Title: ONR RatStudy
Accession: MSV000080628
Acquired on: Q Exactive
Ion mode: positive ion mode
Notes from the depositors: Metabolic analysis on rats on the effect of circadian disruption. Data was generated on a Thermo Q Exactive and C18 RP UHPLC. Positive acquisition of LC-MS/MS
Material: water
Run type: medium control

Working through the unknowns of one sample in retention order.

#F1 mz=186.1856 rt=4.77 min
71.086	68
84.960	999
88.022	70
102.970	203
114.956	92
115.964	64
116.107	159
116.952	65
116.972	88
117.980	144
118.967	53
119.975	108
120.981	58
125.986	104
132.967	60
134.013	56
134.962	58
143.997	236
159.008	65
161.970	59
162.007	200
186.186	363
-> Ion C11H24NO+, likely [M+H]+ of C11H23NO; structure open. Some main peaks are unassigned, so the spectrum may be mixed.

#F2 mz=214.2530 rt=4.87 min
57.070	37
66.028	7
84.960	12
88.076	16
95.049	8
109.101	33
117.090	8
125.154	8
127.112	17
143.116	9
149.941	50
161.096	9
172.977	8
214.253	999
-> Ion formula probably C14H32N+.

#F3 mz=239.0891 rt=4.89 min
50.081	45
59.050	127	C3H7O+
73.029	83	C3H5O2+
83.086	71	C6H11+
84.960	57
89.060	325	C4H9O2+
90.977	108
91.054	59	C7H7+
95.086	71	C7H11+
105.033	321	C7H5O+
126.972	68
163.075	369	C10H11O2+ (loss of H5NaO3)
174.991	63
195.123	63
239.089	999	C10H16NaO5+ precursor
-> Ion C10H16NaO5+, likely [M+Na]+ of C10H16O5; structure open. This ion alone may not settle the call.

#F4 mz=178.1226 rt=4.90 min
58.066	177	C3H8N+ dimethyliminium
59.050	161	C3H7O+
59.074	13
73.029	57
88.022	34
91.054	78	C7H7+ (loss of C4H9NO)
95.085	13
103.075	14
105.033	116	C7H5O+ benzoyl
119.049	393	C8H7O+ (*CC(=O)c1ccccc1)
119.086	13
120.052	46
121.101	16	C9H13+ (loss of C2H3NO)
128.951	13
136.087	18
149.024	154
150.026	13
155.975	36
159.080	12
178.123	999	C11H16NO+ precursor
-> Likely trimethyl(phenacyl)azanium, C[N+](C)(C)CC(=O)c1ccccc1 (C11H16NO, [M]+).
Candidates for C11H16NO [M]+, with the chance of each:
- trimethyl(phenacyl)azanium, C[N+](C)(C)CC(=O)c1ccccc1, p=0.73
- something else, p=0.27

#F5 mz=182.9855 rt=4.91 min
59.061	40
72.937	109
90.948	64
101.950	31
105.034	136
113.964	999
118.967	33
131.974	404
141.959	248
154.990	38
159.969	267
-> Reads as inorganic or metal-containing ion.

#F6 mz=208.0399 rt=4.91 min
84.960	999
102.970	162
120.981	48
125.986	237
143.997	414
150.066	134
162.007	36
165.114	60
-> Reads as calcium adduct ion (CaC7H10N3O2+).

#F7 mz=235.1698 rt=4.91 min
57.070	189	C4H9+ (*C(C)(C)C)
89.060	33
95.086	24	C7H11+
101.060	24	C5H9O2+
124.087	34
152.948	51
155.945	26
167.070	53
170.958	103
173.081	33
179.106	216	C11H15O2+ (*c1cc(C=O)cc(C(C)(C)C)c1O)
217.107	97
217.194	48
235.170	999	C15H23O2+ precursor
-> Likely 3,5-Ditert-butyl-4-hydroxybenzaldehyde, CC(C)(C)c1cc(C=O)cc(C(C)(C)C)c1O (C15H22O2, [M+H]+).
Candidates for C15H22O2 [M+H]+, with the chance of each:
- 3,5-Ditert-butyl-4-hydroxybenzaldehyde, CC(C)(C)c1cc(C=O)cc(C(C)(C)C)c1O, p=0.76
- 3,5-Di-tert-butylsalicylaldehyde, CC(C)(C)c1cc(C=O)c(O)c(C(C)(C)C)c1, p=0.10
- something else, p=0.14

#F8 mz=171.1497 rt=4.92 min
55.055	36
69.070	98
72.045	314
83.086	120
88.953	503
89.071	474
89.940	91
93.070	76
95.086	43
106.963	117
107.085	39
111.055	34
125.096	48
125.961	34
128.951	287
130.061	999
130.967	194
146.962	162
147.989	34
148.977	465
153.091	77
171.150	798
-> Ion formula probably C9H19N2O+. A better scan would help confirm this. Some main peaks are unassigned, so the spectrum may be mixed.

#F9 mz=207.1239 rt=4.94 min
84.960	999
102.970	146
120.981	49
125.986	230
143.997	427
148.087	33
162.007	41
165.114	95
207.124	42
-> Ion formula probably C10H15N4O+. This spectrum alone may not be enough to confirm it. Some main peaks are unassigned, so the spectrum may be mixed.

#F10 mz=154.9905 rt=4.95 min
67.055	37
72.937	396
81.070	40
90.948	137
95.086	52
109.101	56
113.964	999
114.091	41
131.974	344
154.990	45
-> Reads as inorganic or metal-containing ion.

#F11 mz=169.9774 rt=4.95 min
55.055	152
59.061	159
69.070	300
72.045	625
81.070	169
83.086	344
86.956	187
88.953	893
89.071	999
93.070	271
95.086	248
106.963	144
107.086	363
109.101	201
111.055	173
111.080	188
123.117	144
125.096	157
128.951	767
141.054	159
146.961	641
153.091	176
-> Unknown.

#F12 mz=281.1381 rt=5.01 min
57.070	83	C4H9+
69.070	77	C5H9+
82.945	49
83.086	31
90.977	30
95.086	47	C7H11+
133.065	999	C9H9O+
134.068	109
149.023	38
239.090	33
-> Ion C15H21O5+, likely [M+H]+ of C15H20O5; structure open.

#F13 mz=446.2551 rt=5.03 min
69.034	123	C4H5O+
71.086	50	C5H11+
73.047	51
90.977	56
91.058	62
107.086	59	C8H11+
111.044	38
119.086	999	C9H11+
120.089	51
129.055	42	C6H9O3+
133.065	38
133.101	808	C10H13+
134.105	51
135.081	390	C9H11O+
149.023	183	C8H5O3+
149.096	377	C10H13O+
167.056	42	C5H11O6+
225.227	38
326.206	40
359.028	66
391.481	38
403.201	40
-> Ion C25H36NO6+, likely [M+NH4]+ of C25H32O6; structure open.
Candidates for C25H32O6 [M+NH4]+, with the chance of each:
- Cc1ccc(C2OC3COC(c4ccc(C(C)C)cc4)OC3C(C(O)CO)O2)cc1C, p=0.12
- Cc1ccc(C2OCC3OC(c4ccc(C(C)C)cc4)OC(C(O)CO)C3O2)cc1C, p=0.04
- something else, p=0.84

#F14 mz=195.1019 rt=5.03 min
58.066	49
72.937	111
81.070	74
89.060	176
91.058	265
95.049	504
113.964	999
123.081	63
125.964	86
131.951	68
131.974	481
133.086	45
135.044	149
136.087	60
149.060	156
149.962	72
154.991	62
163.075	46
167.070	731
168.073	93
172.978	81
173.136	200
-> Ion C11H15O3+, likely [M+H]+ of C11H14O3; structure open.

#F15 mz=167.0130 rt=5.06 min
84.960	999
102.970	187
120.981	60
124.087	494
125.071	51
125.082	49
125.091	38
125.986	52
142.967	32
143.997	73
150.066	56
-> Reads as calcium adduct ion (CaC5H7N2O2+).
